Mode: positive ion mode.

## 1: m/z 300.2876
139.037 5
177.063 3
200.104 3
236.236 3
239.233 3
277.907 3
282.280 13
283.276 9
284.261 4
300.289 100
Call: Tentative composition C18H38NO2+. RT = 6.8 min

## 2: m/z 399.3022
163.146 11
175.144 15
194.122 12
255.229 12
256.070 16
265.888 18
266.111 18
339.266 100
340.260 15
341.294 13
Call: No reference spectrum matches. Ranked ion formulas (unconfirmed): C25H39N2O2+ (51% of fragment height). RT = 6.8 min

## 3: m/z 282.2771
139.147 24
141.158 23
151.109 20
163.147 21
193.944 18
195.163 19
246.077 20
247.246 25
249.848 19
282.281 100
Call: Tentative composition C18H36NO+. A better scan would help confirm this. Some main peaks are unassigned, so the spectrum may be mixed. RT = 7.3 min

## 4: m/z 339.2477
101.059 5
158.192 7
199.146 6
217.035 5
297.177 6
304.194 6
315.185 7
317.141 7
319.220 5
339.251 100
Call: Tentative composition C18H36NaO4+. Another ion of the same compound would help confirm this. RT = 6.9 min

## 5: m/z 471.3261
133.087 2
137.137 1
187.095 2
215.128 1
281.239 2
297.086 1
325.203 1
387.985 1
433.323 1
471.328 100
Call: The ion is C24H48NaO7+. Another ion of the same compound would help confirm this. RT = 7.0 min

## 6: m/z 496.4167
133.087 7
153.091 7 C9H13O2+
177.114 13
200.073 7
285.276 9
433.941 7
479.390 100 C26H55O7+
480.392 12
481.397 13
496.421 33 C26H58NO7+ precursor
Call: [M+NH4]+ of C26H54O7; a weak lead is 3,6,9,12,15,18-Hexaoxadotriacontan-1-ol, CCCCCCCCCCCCCCOCCOCCOCCOCCOCCOCCO or something close to it. A better scan would help confirm this. RT = 7.3 min.
Possible structures for C26H54O7 [M+NH4]+ (probability): 3,6,9,12,15,18-Hexaoxadotriacontan-1-ol, CCCCCCCCCCCCCCOCCOCCOCCOCCOCCOCCO, p=0.50 | something else, p=0.50

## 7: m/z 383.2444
95.084 9 C7H11+
107.070 100 C4H11O3+
126.997 9
141.165 9 C10H21+
187.030 11
265.006 10
267.162 9 C12H27O4S+
271.237 9
290.266 10
303.292 24 C18H39O3+
Call: [M+H]+ of C18H38O6S; a weak lead is 2-(2-tetradecoxyethoxy)ethyl hydrogen sulfate, CCCCCCCCCCCCCCOCCOCCOS(=O)(=O)O or something close to it. A better scan would help confirm this. RT = 6.9 min.
Possible structures for C18H38O6S [M+H]+ (probability): 2-(2-tetradecoxyethoxy)ethyl hydrogen sulfate, CCCCCCCCCCCCCCOCCOCCOS(=O)(=O)O, p=0.63 | something else, p=0.37

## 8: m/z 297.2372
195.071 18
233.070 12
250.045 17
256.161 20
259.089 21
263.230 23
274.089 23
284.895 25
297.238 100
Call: Tentative composition C16H34NaO3+. Another ion of the same compound would help confirm this. Some main peaks are unassigned, so the spectrum may be mixed. RT = 6.7 min

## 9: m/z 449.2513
174.054 4
283.258 3
340.361 3
341.305 4
369.295 100 C20H42NaO4+
370.301 21
371.303 4
427.191 4
442.251 3
447.324 3
Call: [M+Na]+ of C20H42O7S; a weak lead is 2-[2-(2-tetradecoxyethoxy)ethoxy]ethyl hydrogen sulfate, CCCCCCCCCCCCCCOCCOCCOCCOS(=O)(=O)O or something close to it. RT = 7.1 min.
Possible structures for C20H42O7S [M+Na]+ (probability): 2-[2-(2-tetradecoxyethoxy)ethoxy]ethyl hydrogen sulfate, CCCCCCCCCCCCCCOCCOCCOCCOS(=O)(=O)O, p=0.52 | 1-[2-(2-dodecoxyethoxy)ethoxy]butan-2-yl hydrogen sulfate, CCCCCCCCCCCCOCCOCCOCC(CC)OS(=O)(=O)O, p=0.04 | 1,1,1-triethoxytetradecan-2-yl hydrogen sulfate, CCCCCCCCCCCCC(OS(=O)(=O)O)C(OCC)(OCC)OCC, p=0.03 | something else, p=0.41

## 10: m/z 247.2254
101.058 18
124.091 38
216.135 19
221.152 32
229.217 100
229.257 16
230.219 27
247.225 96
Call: Tentative composition C14H31O3+. A better scan would help confirm this. RT = 7.0 min

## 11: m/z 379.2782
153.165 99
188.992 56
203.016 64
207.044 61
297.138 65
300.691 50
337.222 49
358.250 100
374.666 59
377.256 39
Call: Tentative composition C21H40NaO4+. Another ion of the same compound would help confirm this. RT = 7.4 min

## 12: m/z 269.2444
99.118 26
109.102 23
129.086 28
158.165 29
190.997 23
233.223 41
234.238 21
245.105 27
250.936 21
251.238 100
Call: The ion is C17H33O2+. A better scan would help confirm this. RT = 7.4 min

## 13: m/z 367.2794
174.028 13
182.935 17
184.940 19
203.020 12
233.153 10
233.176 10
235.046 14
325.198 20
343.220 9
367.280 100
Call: Tentative composition C20H40NaO4+. Another ion of the same compound would help confirm this. RT = 7.4 min

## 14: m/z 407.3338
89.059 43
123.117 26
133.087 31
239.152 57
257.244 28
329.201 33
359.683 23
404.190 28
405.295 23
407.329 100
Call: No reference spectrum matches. No formula scored well. Fragments with one fitting formula: 89.059 C4H9O2+. Commonly read as 89.059 (polyethylene glycol unit), though other structures fit. RT = 6.7 min

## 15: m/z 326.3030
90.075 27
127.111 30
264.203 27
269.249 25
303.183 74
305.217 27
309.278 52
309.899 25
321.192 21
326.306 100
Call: The ion is C20H40NO2+. A better scan would help confirm this. RT = 7.0 min

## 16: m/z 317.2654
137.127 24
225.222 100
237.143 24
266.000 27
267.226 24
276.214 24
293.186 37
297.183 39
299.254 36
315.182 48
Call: Tentative composition C18H37O4+. A better scan would help confirm this. Some main peaks are unassigned, so the spectrum may be mixed. RT = 6.9 min

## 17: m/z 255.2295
129.090 22 C7H13O2+
130.098 22
149.132 49
153.126 43 C10H17O+
181.165 27
185.154 31 C11H21O2+
199.167 31
219.212 100 C16H27+
237.221 91 C16H29O+
255.232 60 C16H31O2+ precursor
Call: Tentative composition C16H31O2+. RT = 7.1 min

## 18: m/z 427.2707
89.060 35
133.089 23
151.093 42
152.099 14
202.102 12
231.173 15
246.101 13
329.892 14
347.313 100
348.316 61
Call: [M+H]+ of C20H42O7S; probably 2-[2-(2-tetradecoxyethoxy)ethoxy]ethyl hydrogen sulfate, CCCCCCCCCCCCCCOCCOCCOCCOS(=O)(=O)O or a near isomer. RT = 7.1 min

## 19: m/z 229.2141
81.070 3 C6H9+
87.045 7 C4H7O2+
89.062 24
97.063 8 C6H9O+
109.106 6
117.093 6
121.085 8
147.121 6
163.157 6
229.217 100 C14H29O2+ precursor
Call: Likely formula C14H28O2 ([M+H]+, ion C14H29O2+). A better scan would help confirm this. RT = 7.0 min

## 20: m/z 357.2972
79.089 18
97.100 19 C7H13+
109.101 22 C8H13+
118.087 39
135.118 43 C10H15+
177.007 20
247.240 57 C18H31+
265.254 100 C18H33O+
339.287 71 C21H39O3+
357.300 33 C21H41O4+ precursor
Call: Likely formula C21H40O4 ([M+H]+, ion C21H41O4+). RT = 7.4 min

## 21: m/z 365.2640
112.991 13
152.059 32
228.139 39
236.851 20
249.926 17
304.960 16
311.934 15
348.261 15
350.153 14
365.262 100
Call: Tentative composition C20H38NaO4+. Another ion of the same compound would help confirm this. RT = 7.0 min

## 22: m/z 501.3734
161.132 16
174.025 12
188.103 13
245.135 18
283.262 100 C18H35O2+
312.853 15
367.181 15
451.498 12
499.399 14
501.368 20
Call: Tentative composition C26H54NaO7+. Another ion of the same compound would help confirm this. RT = 7.4 min

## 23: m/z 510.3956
89.061 17 C4H9O2+
249.119 11
255.232 100 C16H31O2+
256.234 12
281.253 16
466.216 14
493.380 18 C26H53O8+
494.381 11
500.277 12
510.397 12 C26H56NO8+ precursor
Call: [M+NH4]+ of C26H52O8; a weak lead is CCCCCCCCCCCCCC(=O)OCCOCCOCCOCCOCCOCCO or something close to it. A better scan would help confirm this. RT = 7.0 min.
Possible structures for C26H52O8 [M+NH4]+ (probability): CCCCCCCCCCCCCC(=O)OCCOCCOCCOCCOCCOCCO, p=0.50 | something else, p=0.50

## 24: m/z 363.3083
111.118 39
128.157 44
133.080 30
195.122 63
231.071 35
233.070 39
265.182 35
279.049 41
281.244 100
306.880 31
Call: The ion is C20H43O5+. A better scan would help confirm this. Some main peaks are unassigned, so the spectrum may be mixed. RT = 6.7 min

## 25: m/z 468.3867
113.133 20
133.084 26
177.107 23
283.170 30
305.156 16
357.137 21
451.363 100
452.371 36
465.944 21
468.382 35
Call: Tentative composition C24H54NO7+. A better scan would help confirm this. Some main peaks are unassigned, so the spectrum may be mixed. RT = 6.7 min

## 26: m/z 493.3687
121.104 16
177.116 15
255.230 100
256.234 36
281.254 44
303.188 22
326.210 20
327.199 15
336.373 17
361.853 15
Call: Tentative composition C26H53O8+. A better scan would help confirm this. Some main peaks are unassigned, so the spectrum may be mixed. RT = 7.0 min

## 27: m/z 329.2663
95.088 13
111.114 11
121.100 17 C9H13+
135.114 25
219.210 44 C16H27+
237.220 100 C16H29O+
238.223 23
255.233 27 C16H31O2+
311.257 40 C19H35O3+
329.268 26 C19H37O4+ precursor
Call: Tentatively the lipid MG 16:1 (C19H36O4, [M+H]+). A better scan would help confirm this. RT = 6.8 min

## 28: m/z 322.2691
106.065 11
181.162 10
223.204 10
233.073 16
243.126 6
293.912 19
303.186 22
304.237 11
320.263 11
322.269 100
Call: Tentative composition C18H37NNaO2+. Another ion of the same compound would help confirm this. RT = 6.8 min

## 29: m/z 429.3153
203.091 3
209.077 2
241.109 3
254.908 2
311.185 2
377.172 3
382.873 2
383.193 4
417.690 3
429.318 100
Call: Tentative composition C22H46NaO6+. Another ion of the same compound would help confirm this. RT = 6.7 min

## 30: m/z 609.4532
133.075 3
133.092 3
283.264 100 C18H35O2+
284.268 22
285.264 2
297.276 3
311.298 7 C20H39O2+
415.352 3
437.767 2
609.454 14 C32H65O10+ precursor
Call: [M+H]+ of C32H64O10; a weak lead is CCCCCCCCCCCCCCCC(=O)OCCOCCOCCOCCOCCOCCOCCOCCO or something close to it. A better scan would help confirm this. RT = 7.6 min.
Possible structures for C32H64O10 [M+H]+ (probability): CCCCCCCCCCCCCCCC(=O)OCCOCCOCCOCCOCCOCCOCCOCCO, p=0.62 | something else, p=0.38

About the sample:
Species: Homo sapiens
Instrument: maXis
Run details: material: facial skin swab; clinical group: healthy; method: C18 reverse phase, ESI positive, maXis; extract: ethanol-water 1:1
Data set: Shiseido skin samples
